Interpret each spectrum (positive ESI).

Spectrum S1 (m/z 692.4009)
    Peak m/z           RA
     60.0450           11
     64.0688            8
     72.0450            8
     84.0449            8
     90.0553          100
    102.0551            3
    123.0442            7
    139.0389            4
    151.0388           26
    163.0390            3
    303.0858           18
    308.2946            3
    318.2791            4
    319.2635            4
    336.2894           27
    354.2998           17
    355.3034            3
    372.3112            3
Fragments with one fitting formula: 123.0442 C7H7O2+, 90.0553 C3H8NO2+, 84.0449 C4H6NO+, 72.0450 C3H6NO+, 60.0450 C2H6NO+. No formula scored well. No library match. Retention 239 s.

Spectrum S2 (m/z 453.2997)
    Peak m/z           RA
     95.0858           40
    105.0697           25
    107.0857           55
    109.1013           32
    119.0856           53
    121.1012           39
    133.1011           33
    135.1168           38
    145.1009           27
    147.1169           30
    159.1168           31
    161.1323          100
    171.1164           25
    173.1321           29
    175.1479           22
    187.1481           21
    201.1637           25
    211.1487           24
Fragments with one fitting formula: 173.1321 C13H17+, 171.1164 C13H15+, 161.1323 C12H17+, 119.0856 C9H11+, 109.1013 C8H13+, 107.0857 C8H11+, 105.0697 C8H9+, 95.0858 C7H11+. No formula scored well. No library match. Retention 250 s.

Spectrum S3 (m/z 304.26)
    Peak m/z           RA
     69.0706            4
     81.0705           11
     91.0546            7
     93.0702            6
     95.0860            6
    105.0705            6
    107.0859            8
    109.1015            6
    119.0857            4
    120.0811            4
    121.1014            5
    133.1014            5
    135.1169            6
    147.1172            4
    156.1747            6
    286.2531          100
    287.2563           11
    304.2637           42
Fragments with one fitting formula: 156.1747 C10H22N+, 109.1015 C8H13+, 95.0860 C7H11+, 93.0702 C7H9+, 91.0546 C7H7+, 81.0705 C6H9+. No formula scored well. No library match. Retention 258 s.

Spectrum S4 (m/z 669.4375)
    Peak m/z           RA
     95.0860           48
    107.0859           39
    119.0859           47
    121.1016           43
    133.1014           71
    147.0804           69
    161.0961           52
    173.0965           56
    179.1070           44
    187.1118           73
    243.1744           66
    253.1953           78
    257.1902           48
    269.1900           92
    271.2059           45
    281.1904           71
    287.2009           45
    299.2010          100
Fragments with one fitting formula: 119.0859 C9H11+, 107.0859 C8H11+, 95.0860 C7H11+. No formula scored well. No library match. Retention 258 s.

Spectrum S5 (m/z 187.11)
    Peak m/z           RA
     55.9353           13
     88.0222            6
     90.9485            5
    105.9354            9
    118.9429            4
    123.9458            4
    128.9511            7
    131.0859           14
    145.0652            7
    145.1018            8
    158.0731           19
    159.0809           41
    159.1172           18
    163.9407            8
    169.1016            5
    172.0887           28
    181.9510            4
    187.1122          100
Fragments with one fitting formula: 131.0859 C10H11+. No formula scored well. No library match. Retention 258 s.

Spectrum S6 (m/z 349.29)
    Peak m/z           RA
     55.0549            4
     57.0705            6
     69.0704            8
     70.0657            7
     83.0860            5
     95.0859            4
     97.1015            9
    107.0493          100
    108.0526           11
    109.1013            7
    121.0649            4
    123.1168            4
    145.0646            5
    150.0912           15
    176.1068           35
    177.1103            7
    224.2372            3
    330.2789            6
Fragments with one fitting formula: 109.1013 C8H13+, 107.0493 C7H7O+, 97.1015 C7H13+, 83.0860 C6H11+, 70.0657 C4H8N+, 69.0704 C5H9+, 57.0705 C4H9+. No formula scored well. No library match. Retention 267 s.

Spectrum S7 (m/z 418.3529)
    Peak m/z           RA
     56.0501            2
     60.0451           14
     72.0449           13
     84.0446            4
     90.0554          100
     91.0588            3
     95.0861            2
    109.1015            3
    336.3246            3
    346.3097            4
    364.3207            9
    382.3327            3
Fragments with one fitting formula: 90.0554 C3H8NO2+, 72.0449 C3H6NO+. No formula scored well. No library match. Retention 267 s.

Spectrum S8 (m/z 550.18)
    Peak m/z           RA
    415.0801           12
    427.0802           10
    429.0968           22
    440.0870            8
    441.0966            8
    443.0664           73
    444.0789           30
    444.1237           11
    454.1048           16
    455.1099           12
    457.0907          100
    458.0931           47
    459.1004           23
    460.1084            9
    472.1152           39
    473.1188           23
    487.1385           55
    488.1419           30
Tentative composition C30H29O10+. The selected precursor is its M+1 isotope peak. Retention 271 s.

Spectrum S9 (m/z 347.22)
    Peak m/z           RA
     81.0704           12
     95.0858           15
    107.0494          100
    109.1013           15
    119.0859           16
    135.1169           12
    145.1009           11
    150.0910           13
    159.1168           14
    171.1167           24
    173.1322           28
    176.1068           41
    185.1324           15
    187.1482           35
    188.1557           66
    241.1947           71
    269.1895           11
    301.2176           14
Fragments with one fitting formula: 173.1322 C13H17+, 171.1167 C13H15+, 119.0859 C9H11+, 109.1013 C8H13+, 107.0494 C7H7O+, 95.0858 C7H11+, 81.0704 C6H9+. No formula scored well. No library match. Retention 271 s.

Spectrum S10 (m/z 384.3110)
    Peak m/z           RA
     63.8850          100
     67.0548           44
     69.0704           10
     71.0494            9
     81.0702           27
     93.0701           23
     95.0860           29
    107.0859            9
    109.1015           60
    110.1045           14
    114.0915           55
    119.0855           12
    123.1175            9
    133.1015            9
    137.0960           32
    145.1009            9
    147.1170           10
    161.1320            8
Fragments with one fitting formula: 161.1320 C12H17+, 137.0960 C9H13O+, 119.0855 C9H11+, 114.0915 C6H12NO+, 109.1015 C8H13+, 107.0859 C8H11+, 95.0860 C7H11+, 93.0701 C7H9+, 81.0702 C6H9+, 71.0494 C4H7O+, 69.0704 C5H9+, 67.0548 C5H7+. No formula scored well. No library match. Retention 271 s.

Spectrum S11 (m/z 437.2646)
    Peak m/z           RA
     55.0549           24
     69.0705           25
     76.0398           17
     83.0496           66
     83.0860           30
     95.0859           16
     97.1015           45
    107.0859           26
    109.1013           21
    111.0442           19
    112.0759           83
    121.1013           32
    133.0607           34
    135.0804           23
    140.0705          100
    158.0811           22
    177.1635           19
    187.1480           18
Fragments with one fitting formula: 158.0811 C7H12NO3+, 140.0705 C7H10NO2+, 135.0804 C9H11O+, 112.0759 C6H10NO+, 111.0442 C6H7O2+, 109.1013 C8H13+, 107.0859 C8H11+, 97.1015 C7H13+, 95.0859 C7H11+, 83.0860 C6H11+, 83.0496 C5H7O+, 76.0398 C2H6NO2+, 69.0705 C5H9+. No formula scored well. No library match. Retention 275 s.

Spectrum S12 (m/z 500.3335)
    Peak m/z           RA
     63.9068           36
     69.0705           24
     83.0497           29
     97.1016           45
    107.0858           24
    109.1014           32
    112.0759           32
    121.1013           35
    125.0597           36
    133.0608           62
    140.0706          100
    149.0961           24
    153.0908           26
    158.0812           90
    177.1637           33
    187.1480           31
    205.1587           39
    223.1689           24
Fragments with one fitting formula: 158.0812 C7H12NO3+, 149.0961 C10H13O+, 140.0706 C7H10NO2+, 125.0597 C7H9O2+, 112.0759 C6H10NO+, 109.1014 C8H13+, 107.0858 C8H11+, 97.1016 C7H13+, 83.0497 C5H7O+, 69.0705 C5H9+. No formula scored well. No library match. Retention 276 s.

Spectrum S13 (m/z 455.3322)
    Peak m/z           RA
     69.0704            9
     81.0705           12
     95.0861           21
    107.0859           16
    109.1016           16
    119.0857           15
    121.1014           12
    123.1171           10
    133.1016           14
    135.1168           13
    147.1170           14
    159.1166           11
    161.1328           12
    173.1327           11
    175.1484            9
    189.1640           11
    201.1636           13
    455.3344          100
Fragments with one fitting formula: 173.1327 C13H17+, 161.1328 C12H17+, 119.0857 C9H11+, 109.1016 C8H13+, 107.0859 C8H11+, 95.0861 C7H11+, 81.0705 C6H9+, 69.0704 C5H9+. No formula scored well. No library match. Retention 298 s.

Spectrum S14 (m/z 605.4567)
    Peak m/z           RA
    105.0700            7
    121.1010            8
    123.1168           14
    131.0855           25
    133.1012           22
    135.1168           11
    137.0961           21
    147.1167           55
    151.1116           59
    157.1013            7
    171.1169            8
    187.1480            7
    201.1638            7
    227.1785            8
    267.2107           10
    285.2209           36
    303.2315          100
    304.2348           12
The ion at 303.2315 would be the monomer if this is a proton-bound dimer. Fragments with one fitting formula: 171.1169 C13H15+, 157.1013 C12H13+, 151.1116 C10H15O+, 137.0961 C9H13O+, 131.0855 C10H11+, 105.0700 C8H9+. No formula scored well. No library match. Retention 306 s.

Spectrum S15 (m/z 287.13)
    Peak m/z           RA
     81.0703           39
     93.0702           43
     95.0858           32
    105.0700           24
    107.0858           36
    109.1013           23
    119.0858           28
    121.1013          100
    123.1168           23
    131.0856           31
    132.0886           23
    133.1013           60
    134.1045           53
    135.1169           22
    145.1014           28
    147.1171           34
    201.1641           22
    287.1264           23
Fragments with one fitting formula: 131.0856 C10H11+, 119.0858 C9H11+, 109.1013 C8H13+, 107.0858 C8H11+, 105.0700 C8H9+, 95.0858 C7H11+, 93.0702 C7H9+, 81.0703 C6H9+. No formula scored well. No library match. Retention 307 s.

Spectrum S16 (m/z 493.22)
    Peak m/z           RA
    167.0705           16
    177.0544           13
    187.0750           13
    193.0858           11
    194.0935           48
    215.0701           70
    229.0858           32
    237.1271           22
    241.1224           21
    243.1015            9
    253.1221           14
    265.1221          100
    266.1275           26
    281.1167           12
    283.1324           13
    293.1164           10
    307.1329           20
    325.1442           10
No formula scored well. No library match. Retention 309 s.

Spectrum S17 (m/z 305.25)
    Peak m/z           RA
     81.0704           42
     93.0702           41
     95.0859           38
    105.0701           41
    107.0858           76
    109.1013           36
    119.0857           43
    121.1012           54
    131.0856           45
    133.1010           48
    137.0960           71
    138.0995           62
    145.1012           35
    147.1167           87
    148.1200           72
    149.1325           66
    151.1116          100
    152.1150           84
Fragments with one fitting formula: 105.0701 C8H9+, 95.0859 C7H11+, 93.0702 C7H9+, 81.0704 C6H9+. No formula scored well. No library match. Retention 309 s.

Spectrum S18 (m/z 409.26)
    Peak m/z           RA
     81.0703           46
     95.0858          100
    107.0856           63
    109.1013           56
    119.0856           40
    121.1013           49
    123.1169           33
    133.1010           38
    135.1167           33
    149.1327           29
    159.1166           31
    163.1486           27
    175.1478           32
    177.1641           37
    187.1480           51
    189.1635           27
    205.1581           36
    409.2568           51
Fragments with one fitting formula: 163.1486 C12H19+, 149.1327 C11H17+, 119.0856 C9H11+, 109.1013 C8H13+, 107.0856 C8H11+, 95.0858 C7H11+, 81.0703 C6H9+. No formula scored well. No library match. Retention 315 s.

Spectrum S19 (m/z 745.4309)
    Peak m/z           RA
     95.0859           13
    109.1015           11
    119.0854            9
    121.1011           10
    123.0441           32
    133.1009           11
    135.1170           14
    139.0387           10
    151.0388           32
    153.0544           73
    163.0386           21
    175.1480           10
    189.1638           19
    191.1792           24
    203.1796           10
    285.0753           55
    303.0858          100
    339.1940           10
Fragments with one fitting formula: 153.0544 C8H9O3+, 123.0441 C7H7O2+, 119.0854 C9H11+, 109.1015 C8H13+, 95.0859 C7H11+. No formula scored well. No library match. Retention 316 s.

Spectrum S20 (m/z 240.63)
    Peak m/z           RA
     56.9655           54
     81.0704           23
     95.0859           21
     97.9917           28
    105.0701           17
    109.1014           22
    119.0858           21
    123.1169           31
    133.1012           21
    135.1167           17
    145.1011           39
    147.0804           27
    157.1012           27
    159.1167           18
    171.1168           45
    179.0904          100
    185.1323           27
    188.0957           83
No formula scored well. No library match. Retention 323 s.

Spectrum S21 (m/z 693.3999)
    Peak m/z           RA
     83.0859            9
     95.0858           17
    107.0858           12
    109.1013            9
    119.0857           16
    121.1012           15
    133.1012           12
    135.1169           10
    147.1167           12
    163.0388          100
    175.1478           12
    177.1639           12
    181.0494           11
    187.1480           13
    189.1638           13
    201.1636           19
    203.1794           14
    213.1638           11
Fragments with one fitting formula: 119.0857 C9H11+, 109.1013 C8H13+, 107.0858 C8H11+, 95.0858 C7H11+, 83.0859 C6H11+. No formula scored well. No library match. Retention 327 s.

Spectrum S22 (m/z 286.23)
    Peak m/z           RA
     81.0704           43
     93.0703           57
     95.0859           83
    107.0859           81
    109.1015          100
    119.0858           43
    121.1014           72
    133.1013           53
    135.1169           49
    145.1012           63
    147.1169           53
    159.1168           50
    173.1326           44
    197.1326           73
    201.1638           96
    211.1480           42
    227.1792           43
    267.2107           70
Fragments with one fitting formula: 109.1015 C8H13+, 107.0859 C8H11+, 95.0859 C7H11+, 93.0703 C7H9+, 81.0704 C6H9+. No formula scored well. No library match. Retention 329 s.

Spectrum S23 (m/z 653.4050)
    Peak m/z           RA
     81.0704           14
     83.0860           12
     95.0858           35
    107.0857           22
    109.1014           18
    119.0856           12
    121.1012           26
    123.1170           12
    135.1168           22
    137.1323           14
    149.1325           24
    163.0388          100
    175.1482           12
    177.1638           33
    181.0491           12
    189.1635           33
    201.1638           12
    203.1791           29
Fragments with one fitting formula: 149.1325 C11H17+, 137.1323 C10H17+, 119.0856 C9H11+, 109.1014 C8H13+, 107.0857 C8H11+, 95.0858 C7H11+, 83.0860 C6H11+, 81.0704 C6H9+. No formula scored well. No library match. Retention 329 s.

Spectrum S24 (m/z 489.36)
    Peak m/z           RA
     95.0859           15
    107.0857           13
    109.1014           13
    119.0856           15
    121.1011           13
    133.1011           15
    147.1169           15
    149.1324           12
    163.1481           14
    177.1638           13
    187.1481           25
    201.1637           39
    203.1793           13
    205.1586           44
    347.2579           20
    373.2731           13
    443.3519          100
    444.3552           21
Fragments with one fitting formula: 163.1481 C12H19+, 149.1324 C11H17+, 119.0856 C9H11+, 109.1014 C8H13+, 107.0857 C8H11+, 95.0859 C7H11+. No formula scored well. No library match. Retention 339 s.

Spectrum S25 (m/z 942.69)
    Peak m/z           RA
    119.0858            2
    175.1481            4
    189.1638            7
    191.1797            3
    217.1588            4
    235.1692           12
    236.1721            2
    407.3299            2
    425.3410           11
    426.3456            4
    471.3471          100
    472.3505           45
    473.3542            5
Tentative composition C60H93O8+. The selected precursor is its M+1 isotope peak. Confidence 0.65. Retention 348 s.

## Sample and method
Organism or sample type: Euphorbiaceae
Mass spectrometer: Q-Exactive Plus
Preparation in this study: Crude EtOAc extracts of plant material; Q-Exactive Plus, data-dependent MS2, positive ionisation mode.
Setting: New Caledonia
Material: plant crude extract
Extract: ethyl acetate
Method: Q-Exactive Plus, ddMS2, positive mode
Data set: New Caledonian Euphorbiaceae part1
Keywords: euphorbiaceae, new-caledonia
MassIVE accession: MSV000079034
